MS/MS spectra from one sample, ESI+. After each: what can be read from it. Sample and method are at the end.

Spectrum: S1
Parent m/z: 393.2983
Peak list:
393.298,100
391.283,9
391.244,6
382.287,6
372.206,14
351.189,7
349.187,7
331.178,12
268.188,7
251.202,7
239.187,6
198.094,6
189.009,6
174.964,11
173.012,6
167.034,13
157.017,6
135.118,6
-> Tentative composition C22H42NaO4+. This ion alone may not settle the call. Retention time: 10.3 min.

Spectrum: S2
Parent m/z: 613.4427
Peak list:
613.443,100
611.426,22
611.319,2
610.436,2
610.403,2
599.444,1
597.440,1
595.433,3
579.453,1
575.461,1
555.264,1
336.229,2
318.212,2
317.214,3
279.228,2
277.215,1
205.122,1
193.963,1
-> Tentative composition C36H62NaO6+. Retention time: 10.3 min.

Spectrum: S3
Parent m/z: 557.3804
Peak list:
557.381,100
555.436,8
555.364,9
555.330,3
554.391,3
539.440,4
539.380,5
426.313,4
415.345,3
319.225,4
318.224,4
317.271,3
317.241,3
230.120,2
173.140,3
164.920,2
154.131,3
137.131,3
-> Fragments with one fitting formula: 173.140 C7H17N4O+. Retention time: 10.3 min.

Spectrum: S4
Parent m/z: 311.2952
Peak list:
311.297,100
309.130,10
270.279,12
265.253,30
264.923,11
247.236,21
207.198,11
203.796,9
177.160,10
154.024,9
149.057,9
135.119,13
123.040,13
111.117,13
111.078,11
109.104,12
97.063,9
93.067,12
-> Precursor loses C2H6O to 265.253. Fragments with one fitting formula: 111.117 C8H15+. Retention time: 10.4 min.

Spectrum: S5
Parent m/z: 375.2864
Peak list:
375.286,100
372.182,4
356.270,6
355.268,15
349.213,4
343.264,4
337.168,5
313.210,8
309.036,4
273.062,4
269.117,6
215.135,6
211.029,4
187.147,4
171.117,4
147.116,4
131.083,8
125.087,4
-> Ion formula C22H40NaO3+; adduct and structure open. This ion alone may not settle the call. Retention time: 10.4 min.

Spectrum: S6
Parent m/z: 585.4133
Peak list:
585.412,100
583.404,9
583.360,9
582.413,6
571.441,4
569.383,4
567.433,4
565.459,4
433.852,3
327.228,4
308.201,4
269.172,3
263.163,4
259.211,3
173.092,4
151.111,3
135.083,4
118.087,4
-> Fragments with one fitting formula: 173.092 C7H13N2O3+, 151.111 C10H15O+. Retention time: 10.4 min.

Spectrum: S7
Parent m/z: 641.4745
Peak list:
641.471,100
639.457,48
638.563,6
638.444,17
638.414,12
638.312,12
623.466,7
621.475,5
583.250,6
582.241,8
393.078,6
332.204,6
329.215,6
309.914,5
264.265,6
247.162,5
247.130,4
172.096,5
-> Tentative composition C38H66NaO6+. This ion alone may not settle the call. Retention time: 10.4 min.

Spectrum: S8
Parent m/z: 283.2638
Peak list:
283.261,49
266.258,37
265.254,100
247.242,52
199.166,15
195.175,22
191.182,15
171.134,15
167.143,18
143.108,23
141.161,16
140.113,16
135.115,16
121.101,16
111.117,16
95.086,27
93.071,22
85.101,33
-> Ion formula C18H35O2+; adduct and structure open. Retention time: 10.4 min.

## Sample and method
Organism: Mus musculus
Instrument: maXis
Study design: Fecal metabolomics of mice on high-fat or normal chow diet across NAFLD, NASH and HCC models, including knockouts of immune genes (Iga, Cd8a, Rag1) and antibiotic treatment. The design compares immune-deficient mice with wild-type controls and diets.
Extract: ethanol-water (9:1)
Time: 11 months
Material: feces
Method: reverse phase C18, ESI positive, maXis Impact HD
Antibiotics: none
Strain: C57Bl/6
Health: HCC
Treatment: high-fat diet
Title: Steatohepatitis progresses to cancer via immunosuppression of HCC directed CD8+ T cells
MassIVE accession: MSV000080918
